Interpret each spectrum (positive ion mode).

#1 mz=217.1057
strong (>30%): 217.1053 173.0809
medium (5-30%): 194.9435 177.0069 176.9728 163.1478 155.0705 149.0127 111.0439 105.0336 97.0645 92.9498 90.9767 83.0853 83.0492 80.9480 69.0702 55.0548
Best ion formula, uncertain: C9H14N4NaO+. This spectrum alone may not be enough to confirm it. Retention 165 s.

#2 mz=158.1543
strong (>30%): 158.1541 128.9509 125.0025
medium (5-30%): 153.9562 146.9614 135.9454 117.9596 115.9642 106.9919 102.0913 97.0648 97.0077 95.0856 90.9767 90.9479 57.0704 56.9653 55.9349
Ion C9H20NO+, likely [M+H]+ of C9H19NO; structure open. Much of the strong signal is not assigned to this ion. Retention 166 s.

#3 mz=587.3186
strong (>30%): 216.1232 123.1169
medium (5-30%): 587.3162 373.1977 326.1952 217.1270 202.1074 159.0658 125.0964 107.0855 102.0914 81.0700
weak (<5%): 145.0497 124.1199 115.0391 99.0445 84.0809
By mass alone: 125.0964 C8H13O+, 123.1169 C9H15+, 107.0855 C8H11+, 81.0700 C6H9+. Retention 167 s.

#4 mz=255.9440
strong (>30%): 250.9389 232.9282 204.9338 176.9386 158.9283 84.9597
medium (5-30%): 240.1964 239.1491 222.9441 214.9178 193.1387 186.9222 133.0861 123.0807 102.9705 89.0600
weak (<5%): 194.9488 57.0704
Likely inorganic or metal-containing ion. (p = 0.80). Retention 168 s.

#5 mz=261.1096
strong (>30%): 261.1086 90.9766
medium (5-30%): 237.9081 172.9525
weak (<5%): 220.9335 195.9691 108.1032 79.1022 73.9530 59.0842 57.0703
Likely inorganic or metal-containing ion. (p = 0.80). Retention 169 s.

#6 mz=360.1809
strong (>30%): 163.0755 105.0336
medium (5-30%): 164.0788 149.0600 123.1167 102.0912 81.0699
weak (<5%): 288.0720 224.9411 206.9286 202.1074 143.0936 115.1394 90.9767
[M+NH4]+ of C20H22O5; best candidate, uncertain: Di(propylene glycol) dibenzoate, CC(COCC(C)OC(=O)c1ccccc1)OC(=O)c1ccccc1. (p = 0.61). Retention 170 s.
Ranked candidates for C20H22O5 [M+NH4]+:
Di(propylene glycol) dibenzoate, CC(COCC(C)OC(=O)c1ccccc1)OC(=O)c1ccccc1 (0.61)
2-(2-benzoyloxypropoxy)propyl benzoate, CC(COC(=O)c1ccccc1)OCC(C)OC(=O)c1ccccc1 (0.14)
2-(1-benzoyloxypropan-2-yloxy)propyl benzoate, CC(COC(=O)c1ccccc1)OC(C)COC(=O)c1ccccc1 (0.06)
3-(3-benzoyloxypropoxy)propyl benzoate, O=C(OCCCOCCCOC(=O)c1ccccc1)c1ccccc1 (0.04)
not listed (0.15)
Fragment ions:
m/z 81.0699 C6H9+
m/z 105.0336 C7H5O+
m/z 123.1167 C9H15+
m/z 149.0600 C9H9O2+
m/z 163.0755 C10H11O2+
m/z 202.1074 C9H16NO4+

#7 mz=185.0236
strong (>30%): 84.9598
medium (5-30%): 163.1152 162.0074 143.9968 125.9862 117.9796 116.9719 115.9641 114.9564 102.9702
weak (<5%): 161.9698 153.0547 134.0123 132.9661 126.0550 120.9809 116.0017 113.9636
Likely inorganic or metal-containing ion. (p = 0.80). Retention 171 s.

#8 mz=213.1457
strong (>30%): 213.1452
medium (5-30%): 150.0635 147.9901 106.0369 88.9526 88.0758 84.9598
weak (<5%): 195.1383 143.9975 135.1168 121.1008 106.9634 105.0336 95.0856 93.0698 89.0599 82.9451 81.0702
Best ion formula, uncertain: C10H22NaO3+. This ion alone may not settle the call. Retention 171 s.

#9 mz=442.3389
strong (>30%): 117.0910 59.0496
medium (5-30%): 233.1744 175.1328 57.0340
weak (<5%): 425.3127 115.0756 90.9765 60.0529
Likely PPG (7), CC(O)COC(C)COC(C)COC(C)COC(C)COC(C)COC(C)CO (C21H44O8, [M+NH4]+). (p = 0.85). Retention 172 s.
Ranked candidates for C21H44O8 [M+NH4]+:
PPG (7), CC(O)COC(C)COC(C)COC(C)COC(C)COC(C)COC(C)CO (0.85)
CC(O)COCC(C)OCC(C)OCC(C)OCC(C)OCC(C)OCC(C)O (0.03)
not listed (0.12)
Fragment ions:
m/z 57.0340 C3H5O+
m/z 59.0496 C3H7O+
m/z 117.0910 C6H13O2+
m/z 175.1328 C9H19O3+
m/z 233.1744 C12H25O4+

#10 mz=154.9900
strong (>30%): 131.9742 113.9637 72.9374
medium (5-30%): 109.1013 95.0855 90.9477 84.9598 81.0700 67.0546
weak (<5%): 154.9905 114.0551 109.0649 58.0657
Likely inorganic or metal-containing ion. (p = 0.80). Retention 173 s.

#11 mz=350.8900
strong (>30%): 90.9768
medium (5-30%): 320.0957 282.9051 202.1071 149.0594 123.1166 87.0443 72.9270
By mass alone: 123.1166 C9H15+, 87.0443 C4H7O2+. Retention 174 s.

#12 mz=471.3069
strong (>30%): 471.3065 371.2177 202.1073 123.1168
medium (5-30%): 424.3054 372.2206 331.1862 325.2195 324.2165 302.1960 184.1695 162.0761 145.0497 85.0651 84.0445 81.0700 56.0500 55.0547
Best ion formula, uncertain: C24H43N2O7+. (p = 0.78). Retention 174 s.
Fragment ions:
m/z 55.0547 C4H7+
m/z 56.0500 C3H6N+
m/z 81.0700 C6H9+
m/z 84.0445 C4H6NO+
m/z 85.0651 C5H9O+
m/z 123.1168 C9H15+
m/z 145.0497 C6H9O4+
m/z 162.0761 C6H12NO4+
m/z 184.1695 C11H22NO+
m/z 202.1073 C9H16NO4+
m/z 302.1960 C15H28NO5+
m/z 324.2165 C18H30NO4+
m/z 331.1862 C15H27N2O6+
m/z 371.2177 C18H31N2O6+
m/z 471.3065 C24H43N2O7+ precursor

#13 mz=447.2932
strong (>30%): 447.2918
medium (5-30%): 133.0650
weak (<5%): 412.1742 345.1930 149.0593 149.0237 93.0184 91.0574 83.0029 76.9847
Likely PPG (7), CC(O)COC(C)COC(C)COC(C)COC(C)COC(C)COC(C)CO (C21H44O8, [M+Na]+). Class: Organooxygen compounds. This ion alone may not settle the call. (p = 0.75). Retention 174 s.
Fragment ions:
m/z 93.0184 C2H5O4+
m/z 133.0650 C9H9O+
m/z 149.0593 C9H9O2+
m/z 447.2918 C21H44NaO8+ precursor

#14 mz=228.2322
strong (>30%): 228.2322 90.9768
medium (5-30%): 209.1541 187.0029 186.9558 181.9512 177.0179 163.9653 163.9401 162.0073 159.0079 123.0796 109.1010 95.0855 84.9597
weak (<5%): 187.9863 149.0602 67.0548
Best ion formula, uncertain: C14H30NO+. This ion alone may not settle the call. Much of the strong signal is not assigned to this ion. Retention 174 s.

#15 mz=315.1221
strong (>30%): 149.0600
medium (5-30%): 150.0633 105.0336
Likely Diethylene glycol dibenzoate, O=C(OCCOCCOC(=O)c1ccccc1)c1ccccc1 (C18H18O5, [M+H]+). (p = 0.84). Retention 174 s.
Ranked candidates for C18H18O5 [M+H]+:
Diethylene glycol dibenzoate, O=C(OCCOCCOC(=O)c1ccccc1)c1ccccc1 (0.84)
not listed (0.16)
Fragment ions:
m/z 105.0336 C7H5O+ benzoyl
m/z 149.0600 C9H9O2+

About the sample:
Acquired on: Q Exactive
This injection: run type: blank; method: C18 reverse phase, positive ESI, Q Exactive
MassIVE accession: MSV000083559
